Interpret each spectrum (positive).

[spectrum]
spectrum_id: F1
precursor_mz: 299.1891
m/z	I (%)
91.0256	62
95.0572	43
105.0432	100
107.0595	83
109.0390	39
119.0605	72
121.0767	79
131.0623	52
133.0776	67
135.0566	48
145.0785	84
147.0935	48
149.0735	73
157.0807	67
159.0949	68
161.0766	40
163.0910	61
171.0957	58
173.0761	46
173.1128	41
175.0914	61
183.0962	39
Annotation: By mass alone: 109.0390 C5H5N2O+. No confident formula. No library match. Elutes at 6.0 min.

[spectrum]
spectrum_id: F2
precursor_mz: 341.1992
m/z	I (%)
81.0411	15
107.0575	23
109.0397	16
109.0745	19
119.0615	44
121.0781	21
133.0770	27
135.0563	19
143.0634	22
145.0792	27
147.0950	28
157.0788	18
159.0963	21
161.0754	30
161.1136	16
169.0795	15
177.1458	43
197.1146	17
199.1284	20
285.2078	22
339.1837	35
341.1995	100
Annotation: By mass alone: 109.0397 C5H5N2O+. No confident formula. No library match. Elutes at 6.0 min.

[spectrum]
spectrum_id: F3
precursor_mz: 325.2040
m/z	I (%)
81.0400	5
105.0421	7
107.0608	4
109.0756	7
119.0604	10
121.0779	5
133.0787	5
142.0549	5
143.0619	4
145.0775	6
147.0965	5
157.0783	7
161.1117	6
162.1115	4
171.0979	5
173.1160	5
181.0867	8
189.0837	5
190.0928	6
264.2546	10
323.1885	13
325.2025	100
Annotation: By mass alone: 119.0604 C7H7N2+, 109.0756 C6H9N2+, 107.0608 C6H7N2+. No confident formula. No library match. Elutes at 6.0 min.

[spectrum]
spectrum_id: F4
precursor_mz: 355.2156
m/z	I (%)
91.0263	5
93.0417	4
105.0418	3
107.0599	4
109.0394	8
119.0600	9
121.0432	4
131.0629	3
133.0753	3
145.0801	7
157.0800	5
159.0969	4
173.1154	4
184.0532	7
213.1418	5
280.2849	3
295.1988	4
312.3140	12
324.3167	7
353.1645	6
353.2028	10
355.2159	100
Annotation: By mass alone: 119.0600 C7H7N2+, 109.0394 C5H5N2O+, 107.0599 C6H7N2+. No confident formula. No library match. Elutes at 6.0 min.

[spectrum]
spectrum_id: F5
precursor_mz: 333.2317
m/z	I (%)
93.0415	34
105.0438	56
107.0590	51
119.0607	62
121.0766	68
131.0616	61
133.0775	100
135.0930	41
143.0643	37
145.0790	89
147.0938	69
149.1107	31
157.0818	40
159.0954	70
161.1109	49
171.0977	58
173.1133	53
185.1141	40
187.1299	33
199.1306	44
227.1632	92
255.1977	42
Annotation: By mass alone: 119.0607 C7H7N2+. No confident formula. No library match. Elutes at 6.1 min.

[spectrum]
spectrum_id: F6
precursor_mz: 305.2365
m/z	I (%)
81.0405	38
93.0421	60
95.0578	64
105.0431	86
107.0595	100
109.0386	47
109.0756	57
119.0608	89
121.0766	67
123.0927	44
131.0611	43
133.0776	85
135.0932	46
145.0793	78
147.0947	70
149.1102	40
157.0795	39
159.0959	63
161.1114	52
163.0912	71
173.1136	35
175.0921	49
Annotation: No confident formula. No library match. Elutes at 6.1 min.

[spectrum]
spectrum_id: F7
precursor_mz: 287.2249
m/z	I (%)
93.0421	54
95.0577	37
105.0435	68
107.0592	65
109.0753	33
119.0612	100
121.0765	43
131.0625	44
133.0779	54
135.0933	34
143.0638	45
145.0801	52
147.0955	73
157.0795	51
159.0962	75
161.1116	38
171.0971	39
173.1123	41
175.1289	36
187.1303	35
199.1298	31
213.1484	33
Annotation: No confident formula. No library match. Elutes at 6.1 min.

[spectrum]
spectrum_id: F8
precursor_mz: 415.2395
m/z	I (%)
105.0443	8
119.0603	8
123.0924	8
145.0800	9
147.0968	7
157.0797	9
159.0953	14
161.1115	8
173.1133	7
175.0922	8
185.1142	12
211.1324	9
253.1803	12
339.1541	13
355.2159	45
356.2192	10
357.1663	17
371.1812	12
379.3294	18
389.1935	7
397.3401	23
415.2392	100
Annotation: By mass alone: 119.0603 C7H7N2+, 105.0443 C6H5N2+. No confident formula. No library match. Elutes at 6.2 min.

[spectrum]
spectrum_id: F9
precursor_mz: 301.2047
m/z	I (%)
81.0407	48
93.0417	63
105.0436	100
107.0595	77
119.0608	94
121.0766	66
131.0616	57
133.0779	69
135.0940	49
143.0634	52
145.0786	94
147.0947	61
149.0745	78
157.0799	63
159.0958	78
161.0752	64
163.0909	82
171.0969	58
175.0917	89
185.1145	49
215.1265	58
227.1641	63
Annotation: No confident formula. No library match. Elutes at 6.2 min.

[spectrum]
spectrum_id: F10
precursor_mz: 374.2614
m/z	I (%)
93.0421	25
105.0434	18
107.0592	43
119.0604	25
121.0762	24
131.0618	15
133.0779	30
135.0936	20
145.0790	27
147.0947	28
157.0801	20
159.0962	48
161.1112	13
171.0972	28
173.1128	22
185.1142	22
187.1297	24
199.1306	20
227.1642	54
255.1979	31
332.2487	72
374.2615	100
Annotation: By mass alone: 119.0604 C7H7N2+. No confident formula. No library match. Elutes at 6.2 min.

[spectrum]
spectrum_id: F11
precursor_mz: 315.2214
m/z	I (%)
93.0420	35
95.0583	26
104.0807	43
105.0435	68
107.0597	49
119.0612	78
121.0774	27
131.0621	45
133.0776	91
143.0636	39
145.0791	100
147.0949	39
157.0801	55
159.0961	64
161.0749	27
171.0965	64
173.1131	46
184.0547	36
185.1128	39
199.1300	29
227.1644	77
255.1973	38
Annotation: No confident formula. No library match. Elutes at 6.3 min.

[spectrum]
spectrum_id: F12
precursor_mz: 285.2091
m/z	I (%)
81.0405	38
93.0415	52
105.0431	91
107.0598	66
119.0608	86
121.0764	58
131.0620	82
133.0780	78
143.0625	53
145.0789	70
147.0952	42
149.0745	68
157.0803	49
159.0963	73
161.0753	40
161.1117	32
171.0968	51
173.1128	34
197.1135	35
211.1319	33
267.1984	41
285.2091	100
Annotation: Precursor loses H2O to 267.1984. By mass alone: 119.0608 C7H7N2+. No confident formula. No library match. Elutes at 6.4 min.

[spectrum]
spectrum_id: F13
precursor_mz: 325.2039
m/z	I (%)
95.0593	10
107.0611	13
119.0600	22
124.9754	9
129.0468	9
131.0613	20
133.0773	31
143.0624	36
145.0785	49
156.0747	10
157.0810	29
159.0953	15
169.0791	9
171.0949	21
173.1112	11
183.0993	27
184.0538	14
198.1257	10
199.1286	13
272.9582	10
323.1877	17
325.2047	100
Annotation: By mass alone: 119.0600 C7H7N2+. No confident formula. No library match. Elutes at 6.4 min.

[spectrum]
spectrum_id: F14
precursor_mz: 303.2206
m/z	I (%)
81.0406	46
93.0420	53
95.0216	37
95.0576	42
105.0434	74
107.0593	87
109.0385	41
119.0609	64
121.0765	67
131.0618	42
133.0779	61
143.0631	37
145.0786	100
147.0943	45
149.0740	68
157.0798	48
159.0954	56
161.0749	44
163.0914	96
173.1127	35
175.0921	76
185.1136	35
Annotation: No confident formula. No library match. Elutes at 6.4 min.

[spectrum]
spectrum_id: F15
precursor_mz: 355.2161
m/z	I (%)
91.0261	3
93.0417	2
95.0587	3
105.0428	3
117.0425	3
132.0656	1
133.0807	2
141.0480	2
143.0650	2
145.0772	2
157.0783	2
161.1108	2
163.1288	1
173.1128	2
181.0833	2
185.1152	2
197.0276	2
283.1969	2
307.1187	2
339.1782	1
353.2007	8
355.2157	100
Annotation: Ion formula probably C23H28N2Na+. This scan alone may not settle the call. Elutes at 6.4 min.

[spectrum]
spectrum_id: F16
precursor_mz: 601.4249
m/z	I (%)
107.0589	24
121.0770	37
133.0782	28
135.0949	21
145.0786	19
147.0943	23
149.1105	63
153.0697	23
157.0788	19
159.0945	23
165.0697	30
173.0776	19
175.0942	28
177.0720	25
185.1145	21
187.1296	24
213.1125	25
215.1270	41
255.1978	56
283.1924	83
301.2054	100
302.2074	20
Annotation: No confident formula. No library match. Elutes at 6.5 min.

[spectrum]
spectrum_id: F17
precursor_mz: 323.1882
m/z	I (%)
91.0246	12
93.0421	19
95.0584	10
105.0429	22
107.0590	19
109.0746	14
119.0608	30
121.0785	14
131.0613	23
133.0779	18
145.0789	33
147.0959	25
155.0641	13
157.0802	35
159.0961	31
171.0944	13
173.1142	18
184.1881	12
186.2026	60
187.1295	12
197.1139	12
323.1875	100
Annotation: By mass alone: 119.0608 C7H7N2+. No confident formula. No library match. Elutes at 6.5 min.

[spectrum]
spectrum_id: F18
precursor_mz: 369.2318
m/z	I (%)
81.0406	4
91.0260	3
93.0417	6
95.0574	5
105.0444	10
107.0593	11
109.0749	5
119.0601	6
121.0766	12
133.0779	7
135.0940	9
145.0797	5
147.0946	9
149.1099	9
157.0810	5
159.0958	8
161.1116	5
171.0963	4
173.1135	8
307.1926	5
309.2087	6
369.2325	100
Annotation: By mass alone: 119.0601 C7H7N2+, 105.0444 C6H5N2+. No confident formula. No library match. Elutes at 6.5 min.

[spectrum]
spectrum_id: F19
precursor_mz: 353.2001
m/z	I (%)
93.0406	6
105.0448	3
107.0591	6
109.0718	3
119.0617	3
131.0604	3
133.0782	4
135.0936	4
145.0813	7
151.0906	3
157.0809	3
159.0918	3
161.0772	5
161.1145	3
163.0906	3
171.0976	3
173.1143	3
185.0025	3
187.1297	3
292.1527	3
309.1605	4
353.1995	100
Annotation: By mass alone: 105.0448 C6H5N2+. No confident formula. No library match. Elutes at 6.5 min.

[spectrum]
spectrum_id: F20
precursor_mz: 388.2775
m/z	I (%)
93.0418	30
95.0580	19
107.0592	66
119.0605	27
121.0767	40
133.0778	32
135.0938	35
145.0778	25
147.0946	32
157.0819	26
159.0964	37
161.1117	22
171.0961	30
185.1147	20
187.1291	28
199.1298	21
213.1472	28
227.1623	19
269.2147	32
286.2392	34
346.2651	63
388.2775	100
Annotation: Precursor loses C2H2O to 346.2651. By mass alone: 119.0605 C7H7N2+. No confident formula. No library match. Elutes at 6.6 min.

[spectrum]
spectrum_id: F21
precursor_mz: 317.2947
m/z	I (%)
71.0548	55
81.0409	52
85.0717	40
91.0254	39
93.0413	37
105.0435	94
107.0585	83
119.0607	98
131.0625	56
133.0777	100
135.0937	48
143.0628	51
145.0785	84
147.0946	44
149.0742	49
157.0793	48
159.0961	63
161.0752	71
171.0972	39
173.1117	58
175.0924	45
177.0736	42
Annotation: By mass alone: 119.0607 C7H7N2+. No confident formula. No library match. Elutes at 6.6 min.

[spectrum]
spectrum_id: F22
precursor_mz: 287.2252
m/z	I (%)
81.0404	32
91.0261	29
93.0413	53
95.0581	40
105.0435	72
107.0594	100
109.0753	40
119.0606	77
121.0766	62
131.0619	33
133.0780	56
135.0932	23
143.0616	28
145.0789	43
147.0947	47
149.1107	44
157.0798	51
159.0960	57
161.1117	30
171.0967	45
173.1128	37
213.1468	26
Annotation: By mass alone: 119.0606 C7H7N2+. No confident formula. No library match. Elutes at 6.6 min.

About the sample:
Source: Sarcophyton glaucum
Instrument: maXis
Sample: setting: Neco Channel; latitude and longitude as deposited: 7.21 N, 134.38 E; method: C18 reverse phase, ESI positive, maXis; extract: dichloromethane-methanol (1:1); strain: S. glaucum clade D; material: soft coral crude extract
Title: Sarcophyton coral samples from Palau
Accession: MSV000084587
